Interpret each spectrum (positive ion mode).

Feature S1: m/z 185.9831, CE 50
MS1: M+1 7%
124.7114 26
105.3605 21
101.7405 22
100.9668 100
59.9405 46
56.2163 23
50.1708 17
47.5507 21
Likely inorganic or metal-containing ion. A better scan would help confirm this. RT = 740 s

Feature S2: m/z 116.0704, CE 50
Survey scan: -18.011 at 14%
116.0711 35 C5H10NO2+ (precursor)
87.9733 6
74.0495 6
72.0809 25 C4H10N+ (CO2 lost)
70.0650 100 C4H8N+ (CH2O2 lost)
Likely formula C5H9NO2 ([M+H]+, ion C5H10NO2+). Likely class: Carboxylic acids and derivatives. RT = 740 s.
Structure candidates for C5H9NO2 [M+H]+, most likely first: Proline, O=C(O)C1CCCN1: 0.37; 3-amino-4,4-dimethyloxetan-2-one, CC1(C)OC(=O)C1N: 0.03; Allylglycine, C=CCC(N)C(=O)O: 0.03; none of these: 0.57

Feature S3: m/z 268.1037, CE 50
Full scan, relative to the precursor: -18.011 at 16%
155.9279 12
146.0852 10
138.6425 11
136.0616 100 C5H6N5+
88.3885 13
56.5150 11
Likely formula C10H13N5O4 ([M+H]+, ion C10H14N5O4+). RT = 740 s.
Structure candidates for C10H13N5O4 [M+H]+, most likely first: 2-(hydroxymethyl)-5-(2-imino-1H-purin-9-yl)oxolane-3,4-diol, N=c1nc2c(c[nH]1)ncn2C1OC(CO)C(O)C1O: 0.15; Adenosine, Nc1ncnc2c1ncn2C1OC(CO)C(O)C1O: 0.05; 2-(6-aminopurin-9-yl)oxane-3,4,5-triol, Nc1ncnc2c1ncn2C1OCC(O)C(O)C1O: 0.04; none of these: 0.76

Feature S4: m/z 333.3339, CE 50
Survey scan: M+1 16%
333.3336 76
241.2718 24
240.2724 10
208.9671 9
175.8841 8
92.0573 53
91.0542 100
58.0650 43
[M]+ of C23H42N; probably Benzyl-dimethyl-tetradecylammonium, CCCCCCCCCCCCCC[N+](C)(C)Cc1ccccc1 or a near isomer. Likely class: Benzene and substituted derivatives. What was isolated is the M+1 isotope of that ion. RT = 741 s

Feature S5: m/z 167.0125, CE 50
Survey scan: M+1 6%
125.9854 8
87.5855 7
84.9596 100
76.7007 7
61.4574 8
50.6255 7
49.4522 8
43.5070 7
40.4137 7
Likely inorganic or metal-containing ion. A better scan would help confirm this. RT = 741 s

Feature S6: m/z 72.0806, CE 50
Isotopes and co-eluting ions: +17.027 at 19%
72.0807 100 C4H10N+ (precursor)
67.8324 5
57.3217 5
55.0542 34 C4H7+ (NH3 lost)
54.6085 5
51.8206 6
51.5962 7
44.0495 8 C2H6N+ (C2H4 lost)
42.6160 5
40.9992 6
Likely formula C4H9N ([M+H]+, ion C4H10N+). RT = 741 s.
Structure candidates for C4H9N [M+H]+, most likely first: Pyrrolidine, C1CCNC1: 0.06; butan-1-imine, CCCC=N: 0.05; none of these: 0.89

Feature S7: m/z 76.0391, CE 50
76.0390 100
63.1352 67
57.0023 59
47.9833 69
Best ion formula, uncertain: C2H6NO2+. May be an in-source fragment. Some main peaks are unassigned, so the spectrum may be mixed. RT = 741 s

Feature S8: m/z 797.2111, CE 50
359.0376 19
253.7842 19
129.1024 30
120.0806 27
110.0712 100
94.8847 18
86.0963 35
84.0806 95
Low-mass fragments fit 129.1024 C6H13N2O+, 120.0806 C8H10N+, 110.0712 C5H8N3+, 86.0963 C5H12N+, 84.0806 C5H10N+. The spectrum may be mixed. RT = 741 s

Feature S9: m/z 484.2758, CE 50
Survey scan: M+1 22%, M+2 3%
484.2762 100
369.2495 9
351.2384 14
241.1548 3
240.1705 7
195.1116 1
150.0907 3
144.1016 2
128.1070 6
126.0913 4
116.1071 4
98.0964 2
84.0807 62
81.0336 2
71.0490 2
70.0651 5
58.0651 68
Low-mass fragments fit 128.1070 C7H14NO+, 126.0913 C7H12NO+, 116.1071 C6H14NO+, 84.0807 C5H10N+, 70.0651 C4H8N+, 58.0651 C3H8N+. RT = 742 s

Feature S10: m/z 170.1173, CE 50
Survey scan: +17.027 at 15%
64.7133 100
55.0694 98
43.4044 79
Composition C9H16NO2+; not identified further. A better scan would help confirm this. Some main peaks are unassigned, so the spectrum may be mixed. RT = 742 s

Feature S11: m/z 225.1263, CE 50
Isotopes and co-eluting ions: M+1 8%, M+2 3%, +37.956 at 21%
225.1265 71 C8H21N2O3S+ (precursor)
168.0691 68 C5H14NO3S+ (C3H7N lost)
120.4754 11
107.6926 11
100.1539 12
58.0650 100 C3H8N+
Composition C8H21N2O3S+; not identified further. Likely class: Organic sulfonic acids and derivatives. RT = 743 s.
Structure candidates for C8H21N2O3S [M]+, most likely first: 3-aminopropyl-dimethyl-(3-sulfopropyl)azanium, C[N+](C)(CCCN)CCCS(=O)(=O)O: 0.30; none of these: 0.70

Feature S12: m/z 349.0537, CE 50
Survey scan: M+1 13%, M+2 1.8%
293.3962 5
137.0455 100 C5H5N4O+
99.1357 6
97.0285 7 C5H5O2+
72.1886 5
54.5793 5
[M+H]+ of C10H13N4O8P; best candidate, uncertain: Inosine-5'-monophosphate, O=c1nc[nH]c2c1ncn2C1OC(COP(=O)(O)O)C(O)C1O. RT = 743 s.
Structure candidates for C10H13N4O8P [M+H]+, most likely first: Inosine-5'-monophosphate, O=c1nc[nH]c2c1ncn2C1OC(COP(=O)(O)O)C(O)C1O: 0.60; Inosine 2'-phosphate, O=c1nc[nH]c2c1ncn2C1OC(CO)C(O)C1OP(=O)(O)O: 0.08; O=P(O)(O)OCC1OC(n2cnc3nc(O)ncc32)C(O)C1O: 0.06; none of these: 0.26

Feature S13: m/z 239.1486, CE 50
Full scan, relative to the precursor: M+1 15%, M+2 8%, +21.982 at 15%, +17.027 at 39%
126.6590 22
89.0598 100 C4H9O2+
Likely formula C10H22O6 ([M+H]+, ion C10H23O6+). A better scan would help confirm this. RT = 743 s.
Structure candidates for C10H22O6 [M+H]+, most likely first: pentaethylene glycol, OCCOCCOCCOCCOCCO: 0.47; none of these: 0.53

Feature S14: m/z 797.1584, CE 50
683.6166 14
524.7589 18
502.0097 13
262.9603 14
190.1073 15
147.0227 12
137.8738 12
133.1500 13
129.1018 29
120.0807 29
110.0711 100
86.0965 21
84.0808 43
Low-mass fragments fit 129.1018 C6H13N2O+, 120.0807 C8H10N+, 110.0711 C5H8N3+, 86.0965 C5H12N+, 84.0808 C5H10N+. The spectrum may be mixed. RT = 743 s

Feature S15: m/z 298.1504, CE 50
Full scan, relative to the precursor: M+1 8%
110.0713 100 C5H8N3+
102.8307 34
94.2586 36
Likely formula C12H19N5O4 ([M+H]+, ion C12H20N5O4+). A better scan would help confirm this. RT = 743 s.
Structure candidates for C12H19N5O4 [M+H]+, most likely first: CC(NC(=O)C(C)NC(=O)C(N)Cc1cnc[nH]1)C(=O)O: 0.19; CC(N)C(=O)NC(Cc1cnc[nH]1)C(=O)NC(C)C(=O)O: 0.04; none of these: 0.77

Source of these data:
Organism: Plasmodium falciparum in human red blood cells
MS platform: Thermo Orbitrap Exploris 240
This injection: material: red blood cells; health: infected; time: 12 h; treatment: vehicle (DMSO); strain: PfD7-GFP; chromatography: HILIC; Atlantis Premier BEH Z-HILIC (100 x 2.1mm, 1.7um)
Dataset: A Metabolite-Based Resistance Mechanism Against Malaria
